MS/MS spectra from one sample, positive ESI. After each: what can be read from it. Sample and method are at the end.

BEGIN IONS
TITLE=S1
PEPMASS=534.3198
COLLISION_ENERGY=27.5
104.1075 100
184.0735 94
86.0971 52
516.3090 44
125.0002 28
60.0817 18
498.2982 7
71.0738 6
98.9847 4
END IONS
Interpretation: Likely the lipid PC 18:2 (C26H48NO8P, [M+H]+). (p = 0.76).
Annotated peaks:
- 60.0817: C3H10N+
- 86.0971: C5H12N+
- 98.9847: H4O4P+
- 104.1075: C5H14NO+
- 125.0002: C2H6O4P+
- 184.0735: C5H15NO4P+
- 498.2982: C26H45NO6P+ (loss of 2 H2O)
- 516.3090: C26H47NO7P+ (loss of H2O)

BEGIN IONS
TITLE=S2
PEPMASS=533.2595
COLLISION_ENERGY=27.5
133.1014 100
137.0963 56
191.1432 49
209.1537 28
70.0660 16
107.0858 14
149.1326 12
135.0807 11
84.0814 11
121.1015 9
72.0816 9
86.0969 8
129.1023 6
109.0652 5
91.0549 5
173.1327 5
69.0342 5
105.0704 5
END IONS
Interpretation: Neutral losses: C12H20O10 to 209.1537. Low-mass fragments fit 173.1327 C13H17+, 149.1326 C11H17+, 137.0963 C9H13O+, 135.0807 C9H11O+, 133.1014 C10H13+, 129.1023 C6H13N2O+, 121.1015 C9H13+, 109.0652 C7H9O+, 107.0858 C8H11+, 91.0549 C7H7+, 86.0969 C5H12N+, 84.0814 C5H10N+. No confident formula. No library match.

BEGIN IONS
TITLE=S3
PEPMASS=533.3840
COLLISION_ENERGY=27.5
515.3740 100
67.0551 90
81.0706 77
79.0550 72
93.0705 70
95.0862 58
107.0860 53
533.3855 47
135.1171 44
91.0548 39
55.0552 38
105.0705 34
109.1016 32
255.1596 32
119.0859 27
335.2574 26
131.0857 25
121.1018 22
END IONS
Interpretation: C32H53O6+; most likely C32H52O6 as [M+H]+. No structure assigned. (p = 0.76).
Annotated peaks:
- 55.0552: C4H7+
- 67.0551: C5H7+
- 79.0550: C6H7+
- 81.0706: C6H9+
- 91.0548: C7H7+
- 93.0705: C7H9+
- 95.0862: C7H11+
- 105.0705: C8H9+
- 107.0860: C8H11+
- 109.1016: C8H13+
- 119.0859: C9H11+
- 121.1018: C9H13+
- 131.0857: C10H11+
- 135.1171: C10H15+
- 255.1596: C14H23O4+
- 515.3740: C32H51O5+ (loss of H2O)
- 533.3855: C32H53O6+ precursor

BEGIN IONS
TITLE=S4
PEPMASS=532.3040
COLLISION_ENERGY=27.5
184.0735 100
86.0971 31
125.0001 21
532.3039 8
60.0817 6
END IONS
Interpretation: A weak lead: PC 18:3, C26H46NO8P, [M+H]+. (p = 0.52).
Annotated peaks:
- 60.0817: C3H10N+
- 86.0971: C5H12N+
- 125.0001: C2H6O4P+
- 184.0735: C5H15NO4P+
- 532.3039: C26H47NO8P+ precursor

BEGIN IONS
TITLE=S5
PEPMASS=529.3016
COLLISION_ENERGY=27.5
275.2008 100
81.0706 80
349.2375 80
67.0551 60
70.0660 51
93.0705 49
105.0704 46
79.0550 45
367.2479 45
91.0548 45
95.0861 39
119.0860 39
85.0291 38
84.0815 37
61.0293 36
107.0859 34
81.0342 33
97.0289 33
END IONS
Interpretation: Low-mass fragments fit 119.0860 C9H11+, 107.0859 C8H11+, 105.0704 C8H9+, 97.0289 C5H5O2+, 95.0861 C7H11+, 93.0705 C7H9+, 91.0548 C7H7+, 85.0291 C4H5O2+, 84.0815 C5H10N+, 81.0706 C6H9+, 81.0342 C5H5O+. Commonly read as 91.0548 (benzyl or tropylium), 84.0815 (lysine or pipecolate immonium), though other structures fit. No confident formula. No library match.

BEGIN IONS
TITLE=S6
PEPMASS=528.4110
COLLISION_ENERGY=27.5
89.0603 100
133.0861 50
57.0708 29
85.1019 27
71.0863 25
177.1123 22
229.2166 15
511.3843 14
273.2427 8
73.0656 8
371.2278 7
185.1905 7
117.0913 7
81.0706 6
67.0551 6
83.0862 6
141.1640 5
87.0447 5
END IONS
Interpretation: [M+NH4]+ of C26H54O9; a weak lead is CCCCCCCCCCOCCOCCOCCOCCOCCOCCOCCOCCO or something close to it. Likely class: Organooxygen compounds. (p = 0.70).
Structure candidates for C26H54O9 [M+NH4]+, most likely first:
- CCCCCCCCCCOCCOCCOCCOCCOCCOCCOCCOCCO, p=0.70
- other, p=0.30
Annotated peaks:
- 57.0708: C4H9+
- 67.0551: C5H7+
- 71.0863: C5H11+
- 73.0656: C4H9O+
- 81.0706: C6H9+
- 83.0862: C6H11+
- 85.1019: C6H13+
- 87.0447: C4H7O2+
- 89.0603: C4H9O2+
- 117.0913: C6H13O2+
- 133.0861: C6H13O3+
- 141.1640: C10H21+
- 177.1123: C8H17O4+
- 185.1905: C12H25O+
- 229.2166: C14H29O2+
- 273.2427: C16H33O3+
- 371.2278: C16H35O9+
- 511.3843: C26H55O9+ (loss of NH3)

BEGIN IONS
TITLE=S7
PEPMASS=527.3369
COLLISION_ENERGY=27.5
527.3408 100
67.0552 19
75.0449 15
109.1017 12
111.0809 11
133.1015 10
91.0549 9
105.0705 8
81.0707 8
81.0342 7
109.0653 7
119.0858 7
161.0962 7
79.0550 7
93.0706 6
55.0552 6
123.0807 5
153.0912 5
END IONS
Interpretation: Best ion formula, uncertain: C32H47O6+. (p = 0.77).
Structure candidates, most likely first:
- CCC(C=CC1CC=CC(=O)O1)=CC(C)CC=CC(C)=CC(C)C(=O)C(C)C(O)C(C)CC(C)=CC(=O)O as [M+H]+, p=0.06
- leptomycin A, CC(C=CC1OC(=O)C=CC1C)=CC(C)CC=CC(C)=CC(C)C(=O)C(C)C(O)C(C)CC(C)=CC(=O)O as [M+H]+, p=0.06
- COC1CC2(O)C(CO)=CC=CC(C)CC(C)=CCC3CC(CC4(CCC(C)C(C)O4)O3)OC(=O)C2C=C1C as [M+H-H2O]+, p=0.04
- other, p=0.84
Annotated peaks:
- 55.0552: C4H7+
- 67.0552: C5H7+
- 75.0449: C3H7O2+
- 79.0550: C6H7+
- 81.0342: C5H5O+
- 81.0707: C6H9+
- 91.0549: C7H7+
- 93.0706: C7H9+
- 105.0705: C8H9+
- 109.0653: C7H9O+
- 109.1017: C8H13+
- 111.0809: C7H11O+
- 119.0858: C9H11+
- 123.0807: C8H11O+
- 133.1015: C10H13+
- 153.0912: C9H13O2+
- 161.0962: C11H13O+
- 527.3408: C32H47O6+ precursor

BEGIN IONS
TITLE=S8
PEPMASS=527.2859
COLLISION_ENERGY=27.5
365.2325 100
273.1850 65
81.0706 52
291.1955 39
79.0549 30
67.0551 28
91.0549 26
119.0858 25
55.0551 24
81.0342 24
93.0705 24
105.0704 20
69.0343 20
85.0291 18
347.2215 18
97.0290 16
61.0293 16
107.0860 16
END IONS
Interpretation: Low-mass fragments fit 119.0858 C9H11+, 107.0860 C8H11+, 105.0704 C8H9+, 97.0290 C5H5O2+, 93.0705 C7H9+, 91.0549 C7H7+, 85.0291 C4H5O2+, 81.0706 C6H9+, 81.0342 C5H5O+, 79.0549 C6H7+. Commonly read as 91.0549 (benzyl or tropylium), though other structures fit. No confident formula. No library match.

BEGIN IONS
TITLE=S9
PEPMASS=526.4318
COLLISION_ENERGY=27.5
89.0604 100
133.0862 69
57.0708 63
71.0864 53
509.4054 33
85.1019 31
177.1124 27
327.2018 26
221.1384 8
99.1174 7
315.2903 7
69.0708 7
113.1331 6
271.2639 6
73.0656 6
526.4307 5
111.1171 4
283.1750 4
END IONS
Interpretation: [M+NH4]+ of C27H56O8; a weak lead is CCCCCCCCCCCCCOCCOCCOCCOCCOCCOCCOCCO or something close to it. Likely class: Organooxygen compounds. (p = 0.68).
Structure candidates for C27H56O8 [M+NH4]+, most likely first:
- CCCCCCCCCCCCCOCCOCCOCCOCCOCCOCCOCCO, p=0.68
- CC(C)CCCCCCCCCCOCCOCCOCCOCCOCCOCCOCCO, p=0.04
- other, p=0.28
Annotated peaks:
- 57.0708: C4H9+
- 69.0708: C5H9+
- 71.0864: C5H11+
- 73.0656: C4H9O+
- 85.1019: C6H13+
- 99.1174: C7H15+
- 111.1171: C8H15+
- 113.1331: C8H17+
- 271.2639: C17H35O2+
- 283.1750: C12H27O7+
- 327.2018: C14H31O8+
- 509.4054: C27H57O8+ (loss of NH3)
- 526.4307: C27H60NO8+ precursor

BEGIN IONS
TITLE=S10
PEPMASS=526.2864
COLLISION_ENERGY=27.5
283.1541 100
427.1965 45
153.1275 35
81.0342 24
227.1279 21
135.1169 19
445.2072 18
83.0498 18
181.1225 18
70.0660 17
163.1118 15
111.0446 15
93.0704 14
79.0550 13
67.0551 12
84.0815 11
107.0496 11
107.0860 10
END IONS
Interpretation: Best ion formula, uncertain: C23H44NO12+. (p = 0.59).
Structure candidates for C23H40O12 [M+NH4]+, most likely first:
- C=CCCCCCCCCC(=O)OCC1OC(OC2OC(CO)C(O)C(O)C2O)C(O)C(O)C1O, p=0.20
- C=CCCCCCCCCC(=O)OCC1(OC2OC(CO)C(O)C(O)C2O)OC(CO)C(O)C1O, p=0.04
- C=CCCCCCCCCC(=O)OC1C(OC2OC(CO)C(O)C(O)C2O)OC(CO)C(O)C1O, p=0.04
- C=CCCCCCCCCC(=O)OCC1OC(OC2(CO)OC(CO)C(O)C2O)C(O)C(O)C1O, p=0.04
- other, p=0.68
Annotated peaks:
- 67.0551: C5H7+
- 70.0660: C4H8N+
- 79.0550: C6H7+
- 81.0342: C5H5O+
- 83.0498: C5H7O+
- 84.0815: C5H10N+
- 93.0704: C7H9+
- 107.0496: C7H7O+
- 107.0860: C8H11+
- 111.0446: C6H7O2+
- 135.1169: C10H15+
- 153.1275: C10H17O+
- 163.1118: C11H15O+
- 181.1225: C11H17O2+
- 227.1279: C12H19O4+
- 283.1541: C15H23O5+
- 427.1965: C21H31O9+ (loss of C2H13NO3)
- 445.2072: C21H33O10+ (loss of C2H11NO2)

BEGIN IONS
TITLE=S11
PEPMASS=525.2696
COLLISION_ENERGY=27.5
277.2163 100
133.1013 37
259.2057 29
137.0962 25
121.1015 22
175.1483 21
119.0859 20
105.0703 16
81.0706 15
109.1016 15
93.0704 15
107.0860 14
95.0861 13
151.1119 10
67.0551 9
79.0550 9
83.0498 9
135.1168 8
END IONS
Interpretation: Best ion formula, uncertain: C27H41O10+. (p = 0.81).
Annotated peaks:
- 67.0551: C5H7+
- 79.0550: C6H7+
- 81.0706: C6H9+
- 83.0498: C5H7O+
- 93.0704: C7H9+
- 95.0861: C7H11+
- 105.0703: C8H9+
- 107.0860: C8H11+
- 109.1016: C8H13+
- 119.0859: C9H11+
- 121.1015: C9H13+
- 133.1013: C10H13+
- 135.1168: C10H15+
- 137.0962: C9H13O+
- 151.1119: C10H15O+
- 175.1483: C13H19+
- 259.2057: C18H27O+
- 277.2163: C18H29O2+

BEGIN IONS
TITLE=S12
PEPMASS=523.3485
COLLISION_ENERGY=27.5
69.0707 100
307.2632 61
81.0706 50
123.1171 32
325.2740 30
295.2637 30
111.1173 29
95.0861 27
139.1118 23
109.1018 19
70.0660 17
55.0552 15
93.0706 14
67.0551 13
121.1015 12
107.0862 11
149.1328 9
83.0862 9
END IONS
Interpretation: Low-mass fragments fit 149.1328 C11H17+, 139.1118 C9H15O+, 123.1171 C9H15+, 121.1015 C9H13+, 111.1173 C8H15+, 109.1018 C8H13+, 107.0862 C8H11+, 95.0861 C7H11+, 93.0706 C7H9+, 83.0862 C6H11+, 81.0706 C6H9+. No confident formula. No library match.

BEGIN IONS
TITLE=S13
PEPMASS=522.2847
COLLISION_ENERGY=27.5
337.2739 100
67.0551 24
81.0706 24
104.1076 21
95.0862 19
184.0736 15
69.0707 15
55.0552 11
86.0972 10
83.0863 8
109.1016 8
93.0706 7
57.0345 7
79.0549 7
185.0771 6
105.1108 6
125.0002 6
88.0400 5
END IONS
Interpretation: Likely the lipid LPS 18:2 (C24H44NO9P, [M+H]+). (p = 0.82).
Annotated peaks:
- 55.0552: C4H7+
- 57.0345: C3H5O+
- 67.0551: C5H7+
- 69.0707: C5H9+
- 79.0549: C6H7+
- 81.0706: C6H9+
- 83.0863: C6H11+
- 86.0972: C5H12N+
- 88.0400: C3H6NO2+
- 93.0706: C7H9+
- 95.0862: C7H11+
- 104.1076: C5H14NO+
- 109.1016: C8H13+
- 125.0002: C2H6O4P+
- 184.0736: C5H15NO4P+
- 337.2739: C21H37O3+

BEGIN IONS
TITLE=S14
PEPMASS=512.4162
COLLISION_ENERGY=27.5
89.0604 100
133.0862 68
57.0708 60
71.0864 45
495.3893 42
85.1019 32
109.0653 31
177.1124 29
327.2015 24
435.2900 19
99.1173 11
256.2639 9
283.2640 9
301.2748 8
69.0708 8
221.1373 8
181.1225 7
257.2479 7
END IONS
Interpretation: [M+NH4]+ of C26H54O8; a weak lead is Dodecylheptaglycol, CCCCCCCCCCCCOCCOCCOCCOCCOCCOCCOCCO or something close to it. Likely class: Organooxygen compounds. (p = 0.51).
Structure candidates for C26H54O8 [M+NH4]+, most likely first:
- Dodecylheptaglycol, CCCCCCCCCCCCOCCOCCOCCOCCOCCOCCOCCO, p=0.51
- other, p=0.49
Annotated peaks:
- 57.0708: C4H9+
- 69.0708: C5H9+
- 71.0864: C5H11+
- 85.1019: C6H13+
- 89.0604: C4H9O2+
- 99.1173: C7H15+
- 109.0653: C7H9O+
- 133.0862: C6H13O3+
- 177.1124: C8H17O4+
- 181.1225: C11H17O2+
- 256.2639: C16H34NO+
- 257.2479: C16H33O2+
- 327.2015: C14H31O8+
- 495.3893: C26H55O8+ (loss of NH3)

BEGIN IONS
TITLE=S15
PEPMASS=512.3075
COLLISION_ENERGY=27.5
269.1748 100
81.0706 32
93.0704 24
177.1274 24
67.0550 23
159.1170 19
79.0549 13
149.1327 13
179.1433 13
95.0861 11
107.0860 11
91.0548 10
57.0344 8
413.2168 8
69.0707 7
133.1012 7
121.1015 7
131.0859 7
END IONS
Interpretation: Low-mass fragments fit 159.1170 C12H15+, 149.1327 C11H17+, 133.1012 C10H13+, 131.0859 C10H11+, 121.1015 C9H13+, 107.0860 C8H11+, 95.0861 C7H11+, 93.0704 C7H9+, 91.0548 C7H7+, 81.0706 C6H9+, 79.0549 C6H7+. Candidate ion formulas, none certain: C23H46NO11+ (87% of fragment height). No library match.

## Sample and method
Species named by the depositors: Begonia cucullata
Mass spectrometer: Q Exactive
Title: Reference metabolome of Begonia cucullata, several tissues, redundant spectra removed
